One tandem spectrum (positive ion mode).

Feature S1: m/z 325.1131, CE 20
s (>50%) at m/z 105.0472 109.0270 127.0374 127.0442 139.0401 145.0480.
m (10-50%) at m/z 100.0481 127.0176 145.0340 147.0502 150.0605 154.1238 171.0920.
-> Composition C12H21O10+; not identified further. A better scan would help confirm this. Some main peaks are unassigned, so the spectrum may be mixed. It comes off at 17 s.

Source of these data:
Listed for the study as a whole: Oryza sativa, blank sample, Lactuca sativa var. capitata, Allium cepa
Acquired on: Waters Xevo G2 Q-Tof
Sample metadata: organism: Musa x paradisiaca; tissue: fruit storage parenchyma(fruit flesh)
Dataset: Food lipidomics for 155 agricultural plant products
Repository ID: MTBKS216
